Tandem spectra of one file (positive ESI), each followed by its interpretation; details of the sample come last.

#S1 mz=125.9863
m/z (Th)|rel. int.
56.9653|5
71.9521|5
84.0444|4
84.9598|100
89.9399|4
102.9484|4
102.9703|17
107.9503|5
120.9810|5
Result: Reads as inorganic or metal-containing ion. Estimated probability 0.80. Elutes at 41 s.

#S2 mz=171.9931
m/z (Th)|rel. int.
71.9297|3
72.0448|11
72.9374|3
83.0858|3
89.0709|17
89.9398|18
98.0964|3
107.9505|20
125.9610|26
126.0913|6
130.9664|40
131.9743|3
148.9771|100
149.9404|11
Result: Reads as inorganic or metal-containing ion. Estimated probability 0.80. Elutes at 43 s.

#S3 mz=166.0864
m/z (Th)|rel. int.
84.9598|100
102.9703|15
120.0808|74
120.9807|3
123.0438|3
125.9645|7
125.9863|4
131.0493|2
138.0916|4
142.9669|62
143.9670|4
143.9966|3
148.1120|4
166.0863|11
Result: Composition C9H12NO2+; not identified further. Some main peaks are unassigned, so the spectrum may be mixed. Elutes at 39 s.

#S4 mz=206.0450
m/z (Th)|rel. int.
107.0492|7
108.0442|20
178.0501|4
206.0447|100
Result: Ion formula probably C10H8NO4+. Estimated probability 0.88. Elutes at 37 s.
Ranked candidates for C10H7NO4 [M+H]+: xanthurenic acid, O=C(O)c1cc(O)c2cccc(O)c2n1, p=43%; other, p=57%
Peak formulas, by exact mass: 107.0492 C7H7O+ loss of C3HNO3; 108.0442 C6H6NO+ loss of C4H2O3; 178.0501 C9H8NO3+ loss of CO; 206.0447 precursor

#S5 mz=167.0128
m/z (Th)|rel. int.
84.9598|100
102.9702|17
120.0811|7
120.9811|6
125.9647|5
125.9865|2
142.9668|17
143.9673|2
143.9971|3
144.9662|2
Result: Reads as inorganic or metal-containing ion. Estimated probability 0.80. Elutes at 44 s.

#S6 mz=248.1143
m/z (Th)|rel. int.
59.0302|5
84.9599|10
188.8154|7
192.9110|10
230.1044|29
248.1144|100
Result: Ion formula probably C11H14N5O2+. This scan alone may not settle the call. Elutes at 44 s.

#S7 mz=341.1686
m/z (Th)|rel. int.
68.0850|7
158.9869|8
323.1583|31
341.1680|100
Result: Ion formula probably C20H25N2OS+. Estimated probability 0.58. Elutes at 36 s.
Ranked candidates for C20H24N2OS [M+H]+: Cc1ccc(C(=O)Cn2c3c(sc2=N)CC2CCCCC2C3)cc1, p=12%; C=C(O)c1ccc(N(C)c2nc3c(s2)C(C)(C)C=CC3(C)C)cc1, p=4%; other, p=84%
Peak formulas, by exact mass: 323.1583 C20H23N2S+ loss of H2O; 341.1680 precursor

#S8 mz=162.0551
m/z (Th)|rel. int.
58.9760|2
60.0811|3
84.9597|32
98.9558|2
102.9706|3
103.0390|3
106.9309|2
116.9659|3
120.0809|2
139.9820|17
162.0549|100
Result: Composition C9H8NO2+; not identified further. Elutes at 37 s.

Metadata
Sample origin: Rattus
Mass spectrometer: Q Exactive
Study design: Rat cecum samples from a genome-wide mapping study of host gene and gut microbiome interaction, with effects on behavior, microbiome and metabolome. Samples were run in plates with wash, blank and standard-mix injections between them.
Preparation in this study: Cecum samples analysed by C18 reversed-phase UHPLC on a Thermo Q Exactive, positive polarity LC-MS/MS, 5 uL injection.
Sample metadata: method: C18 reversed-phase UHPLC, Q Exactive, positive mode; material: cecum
Data set: SEED - Rat Cecum
